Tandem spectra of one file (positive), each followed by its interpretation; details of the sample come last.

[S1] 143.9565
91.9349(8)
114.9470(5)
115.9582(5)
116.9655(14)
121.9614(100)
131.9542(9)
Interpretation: Likely inorganic or metal-containing ion. Retention 7.5 min.

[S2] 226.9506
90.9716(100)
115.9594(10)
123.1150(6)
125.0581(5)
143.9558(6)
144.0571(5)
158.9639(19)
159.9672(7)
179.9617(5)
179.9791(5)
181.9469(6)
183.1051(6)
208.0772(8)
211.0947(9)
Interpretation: Reads as salt cluster ion (C3H3O6Na4+). A better scan would help confirm this. Retention 7.5 min.

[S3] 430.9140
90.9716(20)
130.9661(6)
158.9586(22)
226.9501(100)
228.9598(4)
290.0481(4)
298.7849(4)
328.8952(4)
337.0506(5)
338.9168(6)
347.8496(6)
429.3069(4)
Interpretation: Likely inorganic or metal-containing ion. Retention 7.5 min.

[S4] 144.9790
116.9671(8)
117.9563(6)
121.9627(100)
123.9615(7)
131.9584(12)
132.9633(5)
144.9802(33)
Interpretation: Likely inorganic or metal-containing ion. Retention 7.5 min.

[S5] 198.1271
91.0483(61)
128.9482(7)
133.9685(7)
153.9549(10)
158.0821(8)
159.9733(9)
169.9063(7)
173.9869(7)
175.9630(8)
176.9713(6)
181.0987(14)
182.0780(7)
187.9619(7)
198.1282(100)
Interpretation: Composition C14H16N+; not identified further. A better scan would help confirm this. Retention 7.5 min.

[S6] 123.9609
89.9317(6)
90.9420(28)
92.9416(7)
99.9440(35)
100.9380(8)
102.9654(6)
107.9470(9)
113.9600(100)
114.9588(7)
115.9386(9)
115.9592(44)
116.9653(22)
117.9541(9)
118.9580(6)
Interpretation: Likely inorganic or metal-containing ion. Retention 7.5 min.

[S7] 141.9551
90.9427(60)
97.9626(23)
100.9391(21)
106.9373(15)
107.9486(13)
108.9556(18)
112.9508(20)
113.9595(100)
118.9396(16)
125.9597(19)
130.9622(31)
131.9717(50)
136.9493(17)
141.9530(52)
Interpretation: Likely inorganic or metal-containing ion. Retention 7.6 min.

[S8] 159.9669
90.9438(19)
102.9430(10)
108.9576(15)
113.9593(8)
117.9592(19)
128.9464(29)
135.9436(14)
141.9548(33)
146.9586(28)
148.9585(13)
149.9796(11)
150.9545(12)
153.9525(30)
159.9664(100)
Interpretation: Likely inorganic or metal-containing ion. Retention 7.6 min.

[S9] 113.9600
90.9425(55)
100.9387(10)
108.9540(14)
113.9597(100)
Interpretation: Likely inorganic or metal-containing ion. Retention 7.6 min.

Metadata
Organism: Homo sapiens
Instrument: maXis
Sample metadata: clinical group: healthy; material: skin
Data set: DrugMetabolism
Keywords: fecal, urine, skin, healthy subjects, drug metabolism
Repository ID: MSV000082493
